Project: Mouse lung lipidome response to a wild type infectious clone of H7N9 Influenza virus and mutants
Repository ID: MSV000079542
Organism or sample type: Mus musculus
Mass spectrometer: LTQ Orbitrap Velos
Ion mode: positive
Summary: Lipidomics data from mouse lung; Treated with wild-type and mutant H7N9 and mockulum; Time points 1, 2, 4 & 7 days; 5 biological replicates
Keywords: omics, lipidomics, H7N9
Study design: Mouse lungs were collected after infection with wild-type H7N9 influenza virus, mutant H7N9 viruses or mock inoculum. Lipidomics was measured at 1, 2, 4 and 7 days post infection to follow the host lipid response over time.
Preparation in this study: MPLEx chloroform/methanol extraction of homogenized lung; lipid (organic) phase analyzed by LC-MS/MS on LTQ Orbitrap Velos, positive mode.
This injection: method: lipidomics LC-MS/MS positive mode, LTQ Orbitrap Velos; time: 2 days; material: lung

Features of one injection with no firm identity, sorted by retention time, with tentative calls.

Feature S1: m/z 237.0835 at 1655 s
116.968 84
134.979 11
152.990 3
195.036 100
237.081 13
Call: Probably not a sample metabolite as such: calcium adduct ion, CaC8H21O3S+.

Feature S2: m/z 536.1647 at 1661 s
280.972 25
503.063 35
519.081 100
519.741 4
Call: Likely siloxane background ion. This scan alone may not settle the call.

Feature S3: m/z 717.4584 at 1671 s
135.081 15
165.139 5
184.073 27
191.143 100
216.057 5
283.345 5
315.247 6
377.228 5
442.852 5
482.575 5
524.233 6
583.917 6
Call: [M+NH4]+ of C42H57N3O6, probably Antioxidant TH-1790, Cc1cc(C(C)(C)C)c(O)c(C)c1Cn1c(=O)n(Cc2c(C)cc(C(C)(C)C)c(O)c2C)c(=O)n(Cc2c(C)cc(C(C)(C)C)c(O)c2C)c1=O. This scan alone may not settle the call.
Annotated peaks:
  m/z 135.081 C9H11O+
  m/z 165.139 C10H17N2+
  m/z 184.073 C9H12O4+•
  m/z 191.143 C13H19O+ (piece *Cc1c(C)cc(C(C)(C)C)c(O)c1C)
  m/z 377.228 C29H29+
Structure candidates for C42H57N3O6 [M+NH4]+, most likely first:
  Antioxidant TH-1790, Cc1cc(C(C)(C)C)c(O)c(C)c1Cn1c(=O)n(Cc2c(C)cc(C(C)(C)C)c(O)c2C)c(=O)n(Cc2c(C)cc(C(C)(C)C)c(O)c2C)c1=O 0.74
  something else 0.26

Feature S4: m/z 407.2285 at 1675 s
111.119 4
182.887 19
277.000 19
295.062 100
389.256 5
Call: The ion is C20H39O4S2+. This scan alone may not settle the call. Some main peaks are unassigned, so the spectrum may be mixed.

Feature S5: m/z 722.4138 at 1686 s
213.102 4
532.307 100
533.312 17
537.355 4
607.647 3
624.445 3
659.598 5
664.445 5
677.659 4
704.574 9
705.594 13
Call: [M+Na]+ of C42H57N3O6; best candidate, uncertain: Antioxidant TH-1790, Cc1cc(C(C)(C)C)c(O)c(C)c1Cn1c(=O)n(Cc2c(C)cc(C(C)(C)C)c(O)c2C)c(=O)n(Cc2c(C)cc(C(C)(C)C)c(O)c2C)c1=O. This scan alone may not settle the call.
Annotated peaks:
  m/z 532.307 C33H42NO5+
Structure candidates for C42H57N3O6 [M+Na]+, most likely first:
  Antioxidant TH-1790, Cc1cc(C(C)(C)C)c(O)c(C)c1Cn1c(=O)n(Cc2c(C)cc(C(C)(C)C)c(O)c2C)c(=O)n(Cc2c(C)cc(C(C)(C)C)c(O)c2C)c1=O 0.53
  CCc1cc(Cn2c(=O)n(Cc3cc(CC)c(O)c(C(C)(C)C)c3)c(=O)n(Cc3cc(CC)c(O)c(C(C)(C)C)c3)c2=O)cc(C(C)(C)C)c1O 0.03
  CC(C)c1cc(Cn2c(=O)n(Cc3cc(C(C)C)c(O)c(C(C)C)c3)c(=O)n(Cc3cc(C(C)C)c(O)c(C(C)C)c3)c2=O)cc(C(C)C)c1O 0.03
  something else 0.41

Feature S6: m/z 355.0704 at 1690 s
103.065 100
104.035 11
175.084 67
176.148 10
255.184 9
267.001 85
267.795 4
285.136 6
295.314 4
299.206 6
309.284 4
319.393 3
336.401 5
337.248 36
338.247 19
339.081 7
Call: Likely siloxane background ion. This scan alone may not settle the call.

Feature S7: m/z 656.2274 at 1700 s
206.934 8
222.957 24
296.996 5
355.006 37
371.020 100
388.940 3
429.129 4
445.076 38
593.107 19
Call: Likely siloxane background ion. This scan alone may not settle the call.

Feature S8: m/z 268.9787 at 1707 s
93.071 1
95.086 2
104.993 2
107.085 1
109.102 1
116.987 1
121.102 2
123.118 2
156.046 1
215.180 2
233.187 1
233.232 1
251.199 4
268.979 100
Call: No confident formula. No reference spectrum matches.

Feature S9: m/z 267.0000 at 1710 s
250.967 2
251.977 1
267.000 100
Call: Likely inorganic or metal-containing ion. This scan alone may not settle the call.

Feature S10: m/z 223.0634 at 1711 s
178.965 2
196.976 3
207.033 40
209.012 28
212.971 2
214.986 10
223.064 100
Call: Likely siloxane background ion.

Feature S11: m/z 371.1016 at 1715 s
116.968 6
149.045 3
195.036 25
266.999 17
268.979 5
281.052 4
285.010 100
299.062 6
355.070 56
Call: Likely siloxane background ion.

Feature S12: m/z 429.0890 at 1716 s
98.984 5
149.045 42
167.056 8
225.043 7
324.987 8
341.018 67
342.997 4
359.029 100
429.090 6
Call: Likely siloxane background ion.

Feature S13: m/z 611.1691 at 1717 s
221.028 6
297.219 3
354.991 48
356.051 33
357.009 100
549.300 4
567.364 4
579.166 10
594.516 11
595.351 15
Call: Likely siloxane background ion. This scan alone may not settle the call.

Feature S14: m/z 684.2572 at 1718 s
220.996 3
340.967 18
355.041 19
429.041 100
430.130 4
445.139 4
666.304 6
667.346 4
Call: Likely siloxane background ion. This scan alone may not settle the call.

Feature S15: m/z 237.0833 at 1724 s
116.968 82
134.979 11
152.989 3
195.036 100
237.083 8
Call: Probably not a sample metabolite as such: calcium adduct ion, CaC8H21O3S+.
